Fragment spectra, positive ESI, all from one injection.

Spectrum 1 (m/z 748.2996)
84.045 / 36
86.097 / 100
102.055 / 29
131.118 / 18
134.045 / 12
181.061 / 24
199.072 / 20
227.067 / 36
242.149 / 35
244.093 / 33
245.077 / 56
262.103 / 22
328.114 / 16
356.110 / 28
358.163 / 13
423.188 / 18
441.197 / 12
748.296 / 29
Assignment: Small ions: 131.118 C6H15N2O+, 102.055 C4H8NO2+, 86.097 C5H12N+, 84.045 C4H6NO+. Possible markers: 86.097 (leucine or isoleucine immonium), 84.045 (glutamate or glutamine fragment). Ranked ion formulas (unconfirmed): C44H43N3NaO7+ (100% of fragment height). It comes off at 67 s.

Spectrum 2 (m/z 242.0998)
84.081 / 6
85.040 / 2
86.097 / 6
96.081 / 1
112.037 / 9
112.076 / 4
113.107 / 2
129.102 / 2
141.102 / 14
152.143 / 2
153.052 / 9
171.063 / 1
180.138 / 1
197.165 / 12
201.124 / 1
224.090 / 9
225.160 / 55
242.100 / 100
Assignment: Composition C9H17NNaO5+; not identified further. It comes off at 38 s.

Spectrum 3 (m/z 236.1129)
86.097 / 2
110.071 / 1
117.055 / 3
136.062 / 10
137.079 / 1
159.065 / 100 C7H11O4+ (loss of C2H7NO2)
172.097 / 4
Assignment: [M+NH4]+ of C9H14O6, probably triacetin, CC(=O)OCC(COC(C)=O)OC(C)=O. Estimated probability 0.89. It comes off at 39 s.
Possible structures for C9H14O6 [M+NH4]+ (probability): triacetin, CC(=O)OCC(COC(C)=O)OC(C)=O, p=89%; none of these, p=11%

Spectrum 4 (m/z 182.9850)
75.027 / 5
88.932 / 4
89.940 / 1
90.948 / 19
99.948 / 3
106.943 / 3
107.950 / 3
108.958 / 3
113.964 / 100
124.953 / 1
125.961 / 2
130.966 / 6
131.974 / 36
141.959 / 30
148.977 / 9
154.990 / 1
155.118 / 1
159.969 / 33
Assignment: Likely inorganic or metal-containing ion. Estimated probability 0.80. It comes off at 71 s.

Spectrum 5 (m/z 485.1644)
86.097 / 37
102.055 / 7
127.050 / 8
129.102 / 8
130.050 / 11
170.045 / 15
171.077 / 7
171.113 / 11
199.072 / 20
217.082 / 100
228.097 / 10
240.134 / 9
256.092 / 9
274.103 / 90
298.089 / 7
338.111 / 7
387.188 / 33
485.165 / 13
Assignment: Precursor loses H3PO4 to 387.188. Small ions: 171.113 C8H15N2O2+, 171.077 C7H11N2O3+, 130.050 C5H8NO3+, 129.102 C6H13N2O+, 127.050 C5H7N2O2+, 102.055 C4H8NO2+, 86.097 C5H12N+. Possible markers: 86.097 (leucine or isoleucine immonium). It comes off at 32 s.

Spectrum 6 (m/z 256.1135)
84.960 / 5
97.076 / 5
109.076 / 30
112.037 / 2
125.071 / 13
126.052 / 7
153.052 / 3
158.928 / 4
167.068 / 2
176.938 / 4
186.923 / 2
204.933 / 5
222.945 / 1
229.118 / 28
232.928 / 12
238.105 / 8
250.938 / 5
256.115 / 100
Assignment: Small ions: 125.071 C6H9N2O+, 109.076 C6H9N2+, 97.076 C5H9N2+. It comes off at 83 s.

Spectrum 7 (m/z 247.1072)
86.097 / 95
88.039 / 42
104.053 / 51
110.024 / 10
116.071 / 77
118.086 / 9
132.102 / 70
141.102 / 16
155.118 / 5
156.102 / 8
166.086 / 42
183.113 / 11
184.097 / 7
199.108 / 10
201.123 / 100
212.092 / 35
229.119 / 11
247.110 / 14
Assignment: Best ion formula, uncertain: C13H15N2O3+. This scan alone may not settle the call. It comes off at 55 s.

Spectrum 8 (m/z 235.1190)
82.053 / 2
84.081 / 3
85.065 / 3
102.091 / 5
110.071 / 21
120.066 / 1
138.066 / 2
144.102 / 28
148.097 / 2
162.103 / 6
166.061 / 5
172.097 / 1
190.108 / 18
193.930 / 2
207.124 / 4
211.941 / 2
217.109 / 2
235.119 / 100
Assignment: Composition C11H15N4O2+; not identified further. It comes off at 31 s.

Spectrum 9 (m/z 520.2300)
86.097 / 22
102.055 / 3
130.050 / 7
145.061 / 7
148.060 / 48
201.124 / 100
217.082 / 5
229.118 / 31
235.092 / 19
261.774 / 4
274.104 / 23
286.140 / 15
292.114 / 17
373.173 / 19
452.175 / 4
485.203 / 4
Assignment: Small ions: 148.060 C5H10NO4+, 145.061 C5H9N2O3+, 130.050 C5H8NO3+, 86.097 C5H12N+. Possible markers: 86.097 (leucine or isoleucine immonium). Ranked ion formulas (unconfirmed): C25H34N3O9+ (91% of fragment height). It comes off at 56 s.

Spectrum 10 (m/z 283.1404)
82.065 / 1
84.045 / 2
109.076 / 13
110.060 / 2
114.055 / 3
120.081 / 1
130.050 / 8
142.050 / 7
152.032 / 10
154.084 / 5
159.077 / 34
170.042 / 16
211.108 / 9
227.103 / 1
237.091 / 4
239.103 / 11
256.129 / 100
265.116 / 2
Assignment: Precursor loses HCN to 256.129. Ranked ion formulas (unconfirmed): C12H19N4O4+ (75% of fragment height). Top candidate: [M+H]+ of C12H18N4O4. Under C12H19N4O4+: assigned ions: 256.129 C11H18N3O4+, 239.103 C11H15N2O4+, 211.108 C10H15N2O3+, 159.077 C6H11N2O3+, 142.050 C6H8NO3+, 130.050 C5H8NO3+, 109.076 C6H9N2+. It comes off at 45 s.

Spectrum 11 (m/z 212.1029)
82.065 / 2
88.952 / 5
106.963 / 1
109.076 / 45 C6H9N2+
113.107 / 2
140.034 / 8 C6H6NO3+ (loss of C3H8N2)
141.102 / 2
142.106 / 6
147.971 / 1
147.989 / 2
167.045 / 100 C7H7N2O3+ (loss of C2H7N)
168.029 / 6
170.100 / 3
170.958 / 1
185.092 / 70 C8H13N2O3+ (loss of HCN)
188.924 / 2
193.930 / 6
194.081 / 2
Assignment: Ion C9H14N3O3+, likely [M+H]+ of C9H13N3O3; structure open. Estimated probability 0.77. It comes off at 50 s.

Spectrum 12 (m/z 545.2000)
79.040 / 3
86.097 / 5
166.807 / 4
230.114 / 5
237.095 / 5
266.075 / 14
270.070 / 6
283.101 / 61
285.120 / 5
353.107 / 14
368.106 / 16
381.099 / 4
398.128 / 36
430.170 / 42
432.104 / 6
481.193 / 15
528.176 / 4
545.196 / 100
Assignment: Small ions: 86.097 C5H12N+. It comes off at 91 s.

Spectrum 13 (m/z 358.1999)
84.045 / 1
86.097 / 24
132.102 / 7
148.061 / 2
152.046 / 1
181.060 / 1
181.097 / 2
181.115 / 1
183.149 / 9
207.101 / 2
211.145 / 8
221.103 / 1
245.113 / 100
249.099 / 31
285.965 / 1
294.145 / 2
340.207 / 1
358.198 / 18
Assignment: Small ions: 132.102 C6H14NO2+, 86.097 C5H12N+. Possible markers: 86.097 (leucine or isoleucine immonium). It comes off at 66 s.

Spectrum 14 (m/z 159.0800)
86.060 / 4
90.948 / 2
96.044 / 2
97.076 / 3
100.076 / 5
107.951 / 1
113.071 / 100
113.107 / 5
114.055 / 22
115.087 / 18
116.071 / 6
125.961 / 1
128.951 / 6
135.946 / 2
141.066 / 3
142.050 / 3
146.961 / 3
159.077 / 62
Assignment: Unassigned. It comes off at 31 s.

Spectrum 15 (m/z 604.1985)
86.097 / 2
103.002 / 1
139.851 / 1
163.043 / 1
167.082 / 2
181.059 / 3
195.076 / 2
215.273 / 1
229.155 / 3
260.103 / 2
278.112 / 10
361.148 / 7
366.164 / 2
389.141 / 5
407.154 / 61
506.223 / 100 C21H33N5NaO8+ (loss of H3PO4)
520.604 / 2
604.201 / 17 C21H36N5NaO12P+ precursor
Assignment: Ion C21H36N5NaO12P+, likely [M+Na]+ of C21H36N5O12P; structure open. This ion alone may not settle the call. Estimated probability 0.87. It comes off at 66 s.

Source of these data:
Organisms in the study include: Pseudomonas, Bacillus
Acquired on: Q Exactive
Time: 96 hours
Strain: 3610
Medium: LB
Project: Pseud Bac timecourse
Repository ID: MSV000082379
